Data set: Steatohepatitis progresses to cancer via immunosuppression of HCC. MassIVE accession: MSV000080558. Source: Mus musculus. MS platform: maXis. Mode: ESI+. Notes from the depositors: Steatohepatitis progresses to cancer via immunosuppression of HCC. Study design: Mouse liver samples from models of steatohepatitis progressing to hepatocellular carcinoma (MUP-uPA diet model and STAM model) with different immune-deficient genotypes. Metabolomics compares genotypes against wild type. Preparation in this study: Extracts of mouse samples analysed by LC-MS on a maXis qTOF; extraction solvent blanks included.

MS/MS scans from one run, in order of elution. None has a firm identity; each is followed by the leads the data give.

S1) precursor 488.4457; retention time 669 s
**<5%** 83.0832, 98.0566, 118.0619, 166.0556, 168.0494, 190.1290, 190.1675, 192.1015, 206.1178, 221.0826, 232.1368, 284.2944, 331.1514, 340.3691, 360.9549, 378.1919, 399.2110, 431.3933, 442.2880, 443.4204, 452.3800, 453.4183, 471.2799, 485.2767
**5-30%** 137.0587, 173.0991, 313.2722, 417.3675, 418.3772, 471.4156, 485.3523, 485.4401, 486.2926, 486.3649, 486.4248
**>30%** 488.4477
Best ion formula, uncertain: C32H58NO2+. This scan alone may not settle the call.

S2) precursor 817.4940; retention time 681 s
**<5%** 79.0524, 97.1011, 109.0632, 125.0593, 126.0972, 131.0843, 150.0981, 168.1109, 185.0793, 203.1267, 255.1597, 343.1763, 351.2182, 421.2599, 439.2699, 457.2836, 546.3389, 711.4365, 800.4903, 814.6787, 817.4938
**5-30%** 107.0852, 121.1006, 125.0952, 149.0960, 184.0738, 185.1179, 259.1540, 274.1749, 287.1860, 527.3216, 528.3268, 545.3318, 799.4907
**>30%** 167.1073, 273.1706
Low-mass fragments fit 167.1073 C10H15O2+, 121.1006 C9H13+, 107.0852 C8H11+.

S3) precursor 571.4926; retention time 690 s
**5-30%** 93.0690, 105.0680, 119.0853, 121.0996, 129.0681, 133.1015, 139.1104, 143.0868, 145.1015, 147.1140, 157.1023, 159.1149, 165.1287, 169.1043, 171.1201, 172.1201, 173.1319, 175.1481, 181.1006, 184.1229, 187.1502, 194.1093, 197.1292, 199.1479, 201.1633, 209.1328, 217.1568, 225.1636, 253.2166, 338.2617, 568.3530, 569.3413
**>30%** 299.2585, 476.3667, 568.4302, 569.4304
Best ion formula, uncertain: C34H67O6+. This scan alone may not settle the call. Much of the strong signal is not assigned to this ion.

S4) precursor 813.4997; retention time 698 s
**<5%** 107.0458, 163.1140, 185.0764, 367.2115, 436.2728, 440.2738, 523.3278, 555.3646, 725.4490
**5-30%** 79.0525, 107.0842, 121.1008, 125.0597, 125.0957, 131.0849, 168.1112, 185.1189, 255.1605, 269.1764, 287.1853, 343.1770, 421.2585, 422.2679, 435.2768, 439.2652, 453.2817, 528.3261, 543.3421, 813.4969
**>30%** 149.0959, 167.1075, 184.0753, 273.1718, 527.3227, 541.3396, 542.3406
Low-mass fragments fit 167.1075 C10H15O2+, 131.0849 C10H11+, 125.0597 C7H9O2+, 121.1008 C9H13+.

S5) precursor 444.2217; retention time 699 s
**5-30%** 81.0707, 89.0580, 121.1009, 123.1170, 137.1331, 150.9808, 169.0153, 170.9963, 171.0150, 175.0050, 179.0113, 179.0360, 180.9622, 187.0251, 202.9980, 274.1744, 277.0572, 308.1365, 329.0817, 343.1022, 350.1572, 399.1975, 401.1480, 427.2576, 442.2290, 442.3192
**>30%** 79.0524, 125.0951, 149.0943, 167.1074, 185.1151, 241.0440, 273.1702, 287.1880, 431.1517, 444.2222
Losses from the precursor: CH3NO to 399.1975. Low-mass fragments fit 167.1074 C10H15O2+, 137.1331 C10H17+, 123.1170 C9H15+, 121.1009 C9H13+, 81.0707 C6H9+.

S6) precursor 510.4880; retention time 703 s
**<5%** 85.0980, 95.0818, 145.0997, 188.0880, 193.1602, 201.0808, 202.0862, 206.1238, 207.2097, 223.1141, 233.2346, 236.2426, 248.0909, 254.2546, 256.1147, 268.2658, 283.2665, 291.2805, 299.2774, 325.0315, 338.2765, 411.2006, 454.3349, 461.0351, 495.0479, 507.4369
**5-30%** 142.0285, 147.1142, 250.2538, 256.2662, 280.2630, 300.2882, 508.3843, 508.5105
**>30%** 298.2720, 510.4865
Composition C32H64NO3+; not identified further. This scan alone may not settle the call.

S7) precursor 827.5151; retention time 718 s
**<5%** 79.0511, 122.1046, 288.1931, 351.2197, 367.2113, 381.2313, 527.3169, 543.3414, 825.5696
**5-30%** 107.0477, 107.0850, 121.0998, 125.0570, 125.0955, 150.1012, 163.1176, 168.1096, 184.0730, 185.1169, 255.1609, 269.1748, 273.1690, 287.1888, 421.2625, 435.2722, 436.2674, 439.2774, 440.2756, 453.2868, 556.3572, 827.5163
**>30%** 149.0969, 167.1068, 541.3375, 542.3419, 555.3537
Low-mass fragments fit 149.0969 C10H13O+, 107.0850 C8H11+.

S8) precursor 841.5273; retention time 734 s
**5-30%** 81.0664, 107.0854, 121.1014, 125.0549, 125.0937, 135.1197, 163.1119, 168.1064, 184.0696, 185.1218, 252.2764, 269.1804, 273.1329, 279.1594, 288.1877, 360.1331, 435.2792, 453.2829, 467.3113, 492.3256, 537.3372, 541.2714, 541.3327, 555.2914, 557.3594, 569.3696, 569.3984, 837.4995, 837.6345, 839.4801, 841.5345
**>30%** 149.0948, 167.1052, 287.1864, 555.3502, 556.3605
Low-mass fragments fit 163.1119 C11H15O+, 121.1014 C9H13+, 107.0854 C8H11+.

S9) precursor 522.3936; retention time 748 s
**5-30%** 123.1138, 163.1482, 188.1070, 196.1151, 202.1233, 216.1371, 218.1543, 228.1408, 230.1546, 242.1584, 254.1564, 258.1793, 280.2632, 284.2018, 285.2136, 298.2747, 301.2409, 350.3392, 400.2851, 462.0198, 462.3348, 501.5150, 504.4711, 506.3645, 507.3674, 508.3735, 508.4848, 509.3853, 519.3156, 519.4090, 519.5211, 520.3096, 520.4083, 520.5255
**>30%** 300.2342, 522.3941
Low-mass fragments fit 163.1482 C12H19+.

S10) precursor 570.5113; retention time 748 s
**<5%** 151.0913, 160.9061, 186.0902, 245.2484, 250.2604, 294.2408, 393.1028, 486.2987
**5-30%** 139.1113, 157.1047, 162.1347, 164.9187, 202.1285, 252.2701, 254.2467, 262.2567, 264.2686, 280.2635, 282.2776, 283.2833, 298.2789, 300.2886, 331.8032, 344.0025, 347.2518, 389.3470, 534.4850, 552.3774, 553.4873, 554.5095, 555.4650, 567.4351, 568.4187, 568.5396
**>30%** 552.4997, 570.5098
Composition C34H68NO5+; not identified further.

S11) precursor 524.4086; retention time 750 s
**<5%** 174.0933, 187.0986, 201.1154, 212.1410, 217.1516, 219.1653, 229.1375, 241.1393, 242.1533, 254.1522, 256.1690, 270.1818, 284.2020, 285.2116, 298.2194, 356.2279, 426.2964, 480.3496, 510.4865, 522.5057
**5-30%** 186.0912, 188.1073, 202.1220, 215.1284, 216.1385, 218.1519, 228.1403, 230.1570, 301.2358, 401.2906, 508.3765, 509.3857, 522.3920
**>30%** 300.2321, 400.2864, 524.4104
Best ion formula, uncertain: C34H54NO3+. (p = 0.63).
Peak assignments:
- 524.4104 C34H54NO3+ (precursor)
- 508.3765 C33H50NO3+ (CH4 lost)
- 480.3496 C31H46NO3+ (C3H8 lost)
- 400.2864 C25H38NO3+
- 300.2321 C20H30NO+
- 284.2020 C19H26NO+
- 256.1690 C17H22NO+
- 242.1533 C16H20NO+
- 216.1385 C14H18NO+
- 202.1220 C13H16NO+
- 188.1073 C12H14NO+
- 186.0912 C12H12NO+

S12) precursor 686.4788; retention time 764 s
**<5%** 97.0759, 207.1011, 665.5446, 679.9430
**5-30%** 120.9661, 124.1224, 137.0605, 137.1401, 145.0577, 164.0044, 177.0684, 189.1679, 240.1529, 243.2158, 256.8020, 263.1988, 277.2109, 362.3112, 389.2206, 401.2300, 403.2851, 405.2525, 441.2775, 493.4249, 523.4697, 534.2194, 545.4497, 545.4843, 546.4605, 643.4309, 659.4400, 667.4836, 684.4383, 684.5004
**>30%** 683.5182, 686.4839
Low-mass fragments fit 137.0605 C8H9O2+, 97.0759 C5H9N2+.

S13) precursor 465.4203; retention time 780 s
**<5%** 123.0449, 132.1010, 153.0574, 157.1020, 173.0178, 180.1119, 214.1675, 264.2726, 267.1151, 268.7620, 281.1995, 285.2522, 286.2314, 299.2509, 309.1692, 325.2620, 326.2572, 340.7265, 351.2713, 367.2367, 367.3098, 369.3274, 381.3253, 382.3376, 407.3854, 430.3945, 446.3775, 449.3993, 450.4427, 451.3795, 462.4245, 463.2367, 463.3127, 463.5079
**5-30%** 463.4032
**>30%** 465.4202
Formula candidates: C32H53N2+ (score 0.18, explains 42%). Low-mass fragments fit 157.1020 C12H13+, 123.0449 C7H7O2+.

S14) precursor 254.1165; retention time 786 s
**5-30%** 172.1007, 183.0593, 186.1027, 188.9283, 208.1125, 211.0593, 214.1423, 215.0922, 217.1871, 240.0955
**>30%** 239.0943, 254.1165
Composition C14H17NNaO2+; not identified further. This ion alone may not settle the call.

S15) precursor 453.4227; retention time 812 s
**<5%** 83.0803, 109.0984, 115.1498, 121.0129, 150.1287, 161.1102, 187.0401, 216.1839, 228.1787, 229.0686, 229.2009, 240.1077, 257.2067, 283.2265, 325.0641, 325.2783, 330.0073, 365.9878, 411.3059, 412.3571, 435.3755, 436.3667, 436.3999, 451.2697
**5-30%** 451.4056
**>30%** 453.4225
Best ion formula, uncertain: C31H53N2+.
